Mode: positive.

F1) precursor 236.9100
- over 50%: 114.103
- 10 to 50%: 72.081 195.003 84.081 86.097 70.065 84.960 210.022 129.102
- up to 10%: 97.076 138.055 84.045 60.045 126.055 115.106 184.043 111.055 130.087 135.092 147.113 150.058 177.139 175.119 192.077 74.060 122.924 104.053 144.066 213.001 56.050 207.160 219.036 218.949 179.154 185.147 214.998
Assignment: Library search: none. Formula: undetermined. RT 17 s.

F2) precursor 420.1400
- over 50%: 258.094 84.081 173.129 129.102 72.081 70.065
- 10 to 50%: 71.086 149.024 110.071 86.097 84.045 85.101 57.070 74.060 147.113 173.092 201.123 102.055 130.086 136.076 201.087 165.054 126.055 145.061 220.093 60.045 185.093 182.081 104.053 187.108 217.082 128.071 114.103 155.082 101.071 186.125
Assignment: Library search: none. Candidate ion formulas, none certain: C19H22N3O8+, score 0.26. Fragments with one fitting formula: 86.097 C5H12N+, 84.081 C5H10N+, 72.081 C4H10N+, 71.086 C5H11+, 70.065 C4H8N+. Commonly read as 86.097 (leucine or isoleucine immonium), 84.081 (lysine or pipecolate immonium), 70.065 (proline immonium), though other structures fit. RT 21 s.

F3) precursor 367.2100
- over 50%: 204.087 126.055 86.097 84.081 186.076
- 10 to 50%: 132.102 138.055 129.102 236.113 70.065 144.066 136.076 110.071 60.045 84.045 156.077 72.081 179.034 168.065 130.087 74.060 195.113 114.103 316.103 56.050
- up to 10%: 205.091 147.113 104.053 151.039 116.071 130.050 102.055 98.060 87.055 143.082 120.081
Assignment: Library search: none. Candidate ion formulas, none certain: C16H27N6O4+, score 0.17. Fragments with one fitting formula: 144.066 C6H10NO3+, 86.097 C5H12N+, 84.081 C5H10N+, 70.065 C4H8N+, 60.045 C2H6NO+. Commonly read as 86.097 (leucine or isoleucine immonium), 84.081 (lysine or pipecolate immonium), 70.065 (proline immonium), though other structures fit. RT 24 s.

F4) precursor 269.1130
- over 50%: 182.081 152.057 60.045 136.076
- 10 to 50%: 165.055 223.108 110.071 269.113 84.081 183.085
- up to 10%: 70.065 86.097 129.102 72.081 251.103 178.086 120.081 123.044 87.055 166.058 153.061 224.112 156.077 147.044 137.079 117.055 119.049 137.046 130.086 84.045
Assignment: Fragments: 182.081 C9H12NO3+, 136.076 C8H10NO+, 60.045 C2H6NO+. Tentatively Ser-Tyr, NC(CO)C(=O)NC(Cc1ccc(O)cc1)C(=O)O or a related isomer (C12H16N2O5, [M+H]+). Likely class: Carboxylic acids and derivatives. RT 26 s.
Structure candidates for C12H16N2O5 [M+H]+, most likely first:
- Ser-Tyr, NC(CO)C(=O)NC(Cc1ccc(O)cc1)C(=O)O, p=0.68
- not listed, p=0.32

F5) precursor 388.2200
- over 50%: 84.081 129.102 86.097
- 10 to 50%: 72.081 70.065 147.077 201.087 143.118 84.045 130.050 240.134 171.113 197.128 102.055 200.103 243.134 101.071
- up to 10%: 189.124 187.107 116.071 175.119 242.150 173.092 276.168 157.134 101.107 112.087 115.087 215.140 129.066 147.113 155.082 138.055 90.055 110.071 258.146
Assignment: Peaks explained: 129.102 C6H13N2O+, 84.081 C5H10N+. Tentatively Gln-Leu-Gln, CC(C)CC(NC(=O)C(N)CCC(N)=O)C(=O)NC(CCC(N)=O)C(=O)O or a related isomer (C16H29N5O6, [M+H]+). Likely class: Polypeptides. RT 27 s.
Structure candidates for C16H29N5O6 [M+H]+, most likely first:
- Gln-Leu-Gln, CC(C)CC(NC(=O)C(N)CCC(N)=O)C(=O)NC(CCC(N)=O)C(=O)O, p=0.14
- not listed, p=0.86

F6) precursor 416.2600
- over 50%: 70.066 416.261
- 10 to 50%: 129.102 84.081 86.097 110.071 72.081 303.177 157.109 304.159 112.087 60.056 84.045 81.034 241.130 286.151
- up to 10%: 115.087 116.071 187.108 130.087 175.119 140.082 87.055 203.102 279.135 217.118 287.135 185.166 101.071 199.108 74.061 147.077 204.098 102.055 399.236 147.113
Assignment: Main product ions: 129.102 C6H13N2O+, 84.081 C5H10N+, 70.066 C4H8N+. Tentatively Ile-Gln-Arg, CCC(C)C(N)C(=O)NC(CCC(N)=O)C(=O)NC(CCCN=C(N)N)C(=O)O or a related isomer (C17H33N7O5, [M+H]+). Likely class: Polypeptides. RT 27 s.

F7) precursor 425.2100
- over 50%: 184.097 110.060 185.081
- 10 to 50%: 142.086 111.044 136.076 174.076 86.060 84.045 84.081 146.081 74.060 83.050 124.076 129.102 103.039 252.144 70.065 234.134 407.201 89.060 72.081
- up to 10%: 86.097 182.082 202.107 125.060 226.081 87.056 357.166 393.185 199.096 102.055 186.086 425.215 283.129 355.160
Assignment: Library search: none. Candidate ion formulas, none certain: C21H33N2O5S+, score 0.38; C17H33N2O10+, score 0.16; C24H29N2O5+, score 0.14. Precursor loses H2O to 407.201. Fragments with one fitting formula: 146.081 C6H12NO3+, 86.060 C4H8NO+, 84.081 C5H10N+, 84.045 C4H6NO+, 74.060 C3H8NO+. Commonly read as 84.081 (lysine or pipecolate immonium), 84.045 (glutamate or glutamine fragment), though other structures fit. RT 28 s.

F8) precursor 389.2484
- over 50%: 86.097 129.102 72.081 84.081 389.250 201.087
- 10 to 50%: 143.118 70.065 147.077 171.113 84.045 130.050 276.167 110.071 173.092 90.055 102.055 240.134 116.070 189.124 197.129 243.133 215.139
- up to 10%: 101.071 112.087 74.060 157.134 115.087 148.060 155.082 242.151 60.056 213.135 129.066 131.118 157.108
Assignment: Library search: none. Candidate ion formulas, none certain: C19H37N2O4S+, score 0.13; C16H33N6O5+, score 0.11. Fragments with one fitting formula: 86.097 C5H12N+, 84.081 C5H10N+, 84.045 C4H6NO+, 72.081 C4H10N+, 70.065 C4H8N+. Commonly read as 86.097 (leucine or isoleucine immonium), 84.081 (lysine or pipecolate immonium), 84.045 (glutamate or glutamine fragment), though other structures fit. RT 28 s.

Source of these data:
Organism or sample type: Rattus norvegicus
Mass spectrometer: Q Exactive
Study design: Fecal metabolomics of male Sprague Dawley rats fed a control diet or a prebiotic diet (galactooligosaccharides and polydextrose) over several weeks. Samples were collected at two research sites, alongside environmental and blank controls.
Run details: material: feces
Project: ONR RatStudy
